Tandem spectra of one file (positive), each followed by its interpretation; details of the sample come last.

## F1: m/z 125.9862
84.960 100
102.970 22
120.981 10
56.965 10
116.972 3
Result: Likely calcium adduct ion: CaC3H4NO2+. (p = 0.65). Elutes at 6.6 min.

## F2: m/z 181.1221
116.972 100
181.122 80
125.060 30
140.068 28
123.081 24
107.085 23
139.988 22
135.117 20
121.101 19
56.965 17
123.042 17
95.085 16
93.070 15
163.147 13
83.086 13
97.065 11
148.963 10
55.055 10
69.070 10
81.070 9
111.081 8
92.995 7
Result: Tentative composition C11H17O2+. Elutes at 6.7 min.

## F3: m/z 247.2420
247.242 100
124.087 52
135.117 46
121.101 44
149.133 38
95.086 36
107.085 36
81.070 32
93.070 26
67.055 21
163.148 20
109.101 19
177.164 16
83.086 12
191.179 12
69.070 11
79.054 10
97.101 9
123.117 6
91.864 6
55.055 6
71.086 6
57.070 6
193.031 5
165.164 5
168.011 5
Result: The ion is C18H31+. (p = 1.00). Elutes at 6.8 min.
Peak assignments: 55.055 C4H7+; 57.070 C4H9+; 67.055 C5H7+; 69.070 C5H9+; 71.086 C5H11+; 79.054 C6H7+; 81.070 C6H9+; 83.086 C6H11+; 93.070 C7H9+; 95.086 C7H11+; 97.101 C7H13+; 107.085 C8H11+; 109.101 C8H13+; 121.101 C9H13+; 123.117 C9H15+; 135.117 C10H15+; 149.133 C11H17+ (loss of C7H14); 163.148 C12H19+ (loss of C6H12); 165.164 C12H21+ (loss of C6H10); 177.164 C13H21+ (loss of C5H10); 191.179 C14H23+ (loss of C4H8); 247.242 C18H31+ (precursor)

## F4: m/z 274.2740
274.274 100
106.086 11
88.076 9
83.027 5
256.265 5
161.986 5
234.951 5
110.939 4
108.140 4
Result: Tentatively Lauryldiethanolamine, CCCCCCCCCCCCN(CCO)CCO or a related isomer (C16H35NO2, [M+H]+). (p = 0.61). Elutes at 6.8 min.
Peak assignments: 88.076 C4H10NO+; 106.086 C4H12NO2+; 256.265 C16H34NO+ (loss of H2O); 274.274 C16H36NO2+ (precursor)
Chance of each structure: Lauryldiethanolamine, CCCCCCCCCCCCN(CCO)CCO as [M+H]+: 61%; Palmitic acid, CCCCCCCCCCCCCCCC(=O)O as [M+NH4]+: 13%; something else: 26%

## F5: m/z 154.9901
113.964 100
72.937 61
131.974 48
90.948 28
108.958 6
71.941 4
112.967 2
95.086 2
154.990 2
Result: Likely inorganic or metal-containing ion. (p = 0.80). Elutes at 6.8 min.

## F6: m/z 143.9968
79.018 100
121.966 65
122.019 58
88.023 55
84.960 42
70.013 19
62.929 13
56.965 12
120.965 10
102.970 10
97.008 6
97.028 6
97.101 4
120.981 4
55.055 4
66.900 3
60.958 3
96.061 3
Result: Low-mass fragments fit 97.028 C5H5O2+, 79.018 C5H3O+. No formula scored well. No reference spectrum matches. Elutes at 6.9 min.

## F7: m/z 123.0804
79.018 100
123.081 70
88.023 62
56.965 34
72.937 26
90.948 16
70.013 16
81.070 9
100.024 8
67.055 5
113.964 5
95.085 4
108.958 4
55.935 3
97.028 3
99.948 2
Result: Ion C8H11O+, likely [M+H]+ of C8H10O; structure open. Elutes at 7.0 min.

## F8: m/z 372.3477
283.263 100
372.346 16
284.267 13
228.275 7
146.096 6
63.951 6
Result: Tentative composition C22H46NO3+. (p = 0.89). Elutes at 7.0 min.
Peak assignments: 283.263 C18H35O2+ (loss of C4H11NO); 372.346 C22H46NO3+ (precursor)

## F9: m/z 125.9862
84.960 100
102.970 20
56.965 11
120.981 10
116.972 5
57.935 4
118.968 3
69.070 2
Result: Likely inorganic or metal-containing ion. (p = 0.80). Elutes at 7.2 min.

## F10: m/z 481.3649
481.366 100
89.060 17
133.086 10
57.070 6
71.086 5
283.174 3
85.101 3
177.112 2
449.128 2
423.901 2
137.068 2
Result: Candidate ion formulas, none certain: C25H54O6P+ (71% of fragment height). The first would be C25H53O6P as [M+H]+. Assuming C25H54O6P+: peaks explained: 85.101 C6H13+, 71.086 C5H11+, 57.070 C4H9+. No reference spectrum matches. Elutes at 7.2 min.

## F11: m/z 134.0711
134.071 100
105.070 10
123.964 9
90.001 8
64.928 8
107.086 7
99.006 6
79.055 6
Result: Tentative composition C7H8N3+. A better scan would help confirm this. Elutes at 7.3 min.

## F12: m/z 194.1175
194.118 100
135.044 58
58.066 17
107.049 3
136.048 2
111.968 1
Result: [M]+ of C11H16NO2; best candidate, uncertain: (4-carboxyphenyl)methyl-trimethylazanium, C[N+](C)(C)Cc1ccc(C(=O)O)cc1. (p = 0.58). Elutes at 7.3 min.
Peak assignments: 58.066 C3H8N+; 107.049 C7H7O+ (loss of C4H9NO); 135.044 C8H7O2+ (loss of C3H9N); 194.118 C11H16NO2+ (precursor)
Chance of each structure for C11H16NO2 [M]+: (4-carboxyphenyl)methyl-trimethylazanium, C[N+](C)(C)Cc1ccc(C(=O)O)cc1: 58%; (3-carboxyphenyl)methyl-trimethylazanium, C[N+](C)(C)Cc1cccc(C(=O)O)c1: 6%; something else: 36%

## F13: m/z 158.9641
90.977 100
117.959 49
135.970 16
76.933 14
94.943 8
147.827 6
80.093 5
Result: Likely inorganic or metal-containing ion. (p = 0.80). Elutes at 7.4 min.

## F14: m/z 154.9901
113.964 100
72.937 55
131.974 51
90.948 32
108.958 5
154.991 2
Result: Likely inorganic or metal-containing ion. (p = 0.80). Elutes at 7.4 min.

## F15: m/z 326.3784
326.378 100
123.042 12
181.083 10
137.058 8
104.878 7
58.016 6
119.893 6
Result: The ion is C22H48N+. A better scan would help confirm this. Elutes at 7.5 min.

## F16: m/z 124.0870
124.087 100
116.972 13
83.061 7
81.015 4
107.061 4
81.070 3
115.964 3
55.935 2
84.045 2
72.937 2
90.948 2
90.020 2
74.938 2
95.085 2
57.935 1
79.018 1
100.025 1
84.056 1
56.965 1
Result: The ion is C6H10N3+. Elutes at 7.5 min.

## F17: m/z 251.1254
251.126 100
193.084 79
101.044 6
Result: The ion is C12H20NaO4+. A better scan would help confirm this. (p = 0.94). Elutes at 7.6 min.
Peak assignments: 193.084 C9H14NaO3+ (loss of C3H6O); 251.126 C12H20NaO4+ (precursor)

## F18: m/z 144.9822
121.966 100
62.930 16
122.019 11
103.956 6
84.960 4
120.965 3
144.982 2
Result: Likely inorganic or metal-containing ion. (p = 0.80). Elutes at 7.6 min.

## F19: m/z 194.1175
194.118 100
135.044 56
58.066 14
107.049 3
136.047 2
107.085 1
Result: [M]+ of C11H16NO2; best candidate, uncertain: (4-carboxyphenyl)methyl-trimethylazanium, C[N+](C)(C)Cc1ccc(C(=O)O)cc1. (p = 0.58). Elutes at 7.8 min.
Peak assignments: 58.066 C3H8N+; 107.049 C7H7O+ (loss of C4H9NO); 135.044 C8H7O2+ (loss of C3H9N); 194.118 C11H16NO2+ (precursor)
Chance of each structure for C11H16NO2 [M]+: (4-carboxyphenyl)methyl-trimethylazanium, C[N+](C)(C)Cc1ccc(C(=O)O)cc1: 58%; (3-carboxyphenyl)methyl-trimethylazanium, C[N+](C)(C)Cc1cccc(C(=O)O)c1: 6%; something else: 36%

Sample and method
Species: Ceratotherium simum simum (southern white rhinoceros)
MS platform: Q Exactive
Preparation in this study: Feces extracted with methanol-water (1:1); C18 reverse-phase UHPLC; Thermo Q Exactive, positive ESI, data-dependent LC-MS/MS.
Latitude and longitude as deposited: 32.88 N, 117.23 W
Setting: zoo
Method: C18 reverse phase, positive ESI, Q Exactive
Sex: female
Health: healthy
Material: feces
Extract: methanol-water (1:1)
Project: SD Zoo - Rhino fecal samples 2019
Keywords: Rhino, fecal
